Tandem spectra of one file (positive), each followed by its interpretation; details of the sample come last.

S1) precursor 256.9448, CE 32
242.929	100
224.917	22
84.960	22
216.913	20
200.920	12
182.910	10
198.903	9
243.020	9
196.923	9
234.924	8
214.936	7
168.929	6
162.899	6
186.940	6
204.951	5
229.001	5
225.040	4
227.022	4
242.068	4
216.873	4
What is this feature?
Likely inorganic or metal-containing ion. Observed at 8.3 min.

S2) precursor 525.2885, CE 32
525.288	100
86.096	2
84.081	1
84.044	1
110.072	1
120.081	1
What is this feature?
Fragments with one fitting formula: 110.072 C5H8N3+, 86.096 C5H12N+, 84.081 C5H10N+, 84.044 C4H6NO+. Commonly read as 110.072 (histidine immonium), 86.096 (leucine or isoleucine immonium), 84.081 (lysine or pipecolate immonium), though other structures fit. Observed at 8.2 min.

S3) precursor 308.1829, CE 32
249.110	100	C12H18NaO4+ loss of C3H9N
299.715	11
112.113	10	C7H14N+
208.884	9
84.081	9	C5H10N+
107.011	6	C4H4NaO2+
262.893	6
221.142	5
300.216	5
190.872	4
129.139	4
271.190	3
Which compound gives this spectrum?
Tentative composition C15H27NNaO4+. Observed at 8.2 min.

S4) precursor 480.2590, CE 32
480.259	100	C25H38NO8+ precursor
364.178	35
81.070	16	C6H9+
84.081	11	C5H10N+
132.082	9	C9H10N+
110.072	7
99.080	7	C6H11O+
140.003	5
What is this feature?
Tentative composition C25H38NO8+. A better scan would help confirm this. Observed at 8.2 min.

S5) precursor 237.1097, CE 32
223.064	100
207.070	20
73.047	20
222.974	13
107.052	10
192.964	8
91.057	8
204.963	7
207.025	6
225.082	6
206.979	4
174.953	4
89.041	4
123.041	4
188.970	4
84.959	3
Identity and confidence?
Likely siloxane background ion. The spectrum may be mixed. Observed at 8.3 min.

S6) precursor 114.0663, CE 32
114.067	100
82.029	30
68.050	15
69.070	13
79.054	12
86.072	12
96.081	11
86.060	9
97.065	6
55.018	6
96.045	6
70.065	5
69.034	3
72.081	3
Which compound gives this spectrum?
Ion formula C4H8N3O+; adduct and structure open. The spectrum may be mixed. Observed at 8.2 min.

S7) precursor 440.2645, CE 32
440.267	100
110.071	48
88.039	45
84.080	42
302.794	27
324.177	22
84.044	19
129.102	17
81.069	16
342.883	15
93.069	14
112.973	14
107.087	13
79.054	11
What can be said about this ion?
Fragments with one fitting formula: 110.071 C5H8N3+, 93.069 C7H9+, 88.039 C3H6NO2+, 84.080 C5H10N+, 84.044 C4H6NO+. Commonly read as 110.071 (histidine immonium), 84.080 (lysine or pipecolate immonium), 84.044 (glutamate or glutamine fragment), though other structures fit. Observed at 8.2 min.

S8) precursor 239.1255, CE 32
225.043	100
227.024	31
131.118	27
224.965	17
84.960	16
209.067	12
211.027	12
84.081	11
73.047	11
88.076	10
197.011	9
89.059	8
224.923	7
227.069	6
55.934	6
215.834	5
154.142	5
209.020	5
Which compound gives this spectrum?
Likely siloxane background ion. The spectrum may be mixed. Observed at 8.3 min.

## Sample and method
Organism: Homo sapiens
Acquired on: Thermo Q Exactive HF-X Orbitrap
Study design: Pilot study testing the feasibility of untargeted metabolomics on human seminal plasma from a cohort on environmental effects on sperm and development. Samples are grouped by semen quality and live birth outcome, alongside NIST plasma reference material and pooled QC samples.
Sample metadata: material: seminal plasma; clinical group: low semen quality; birth outcome: Not-live birth; chromatography: Reversed phase; Acquity UPLC HSS T3 C18 (100 x 2.1mm, 1.8um)
Project: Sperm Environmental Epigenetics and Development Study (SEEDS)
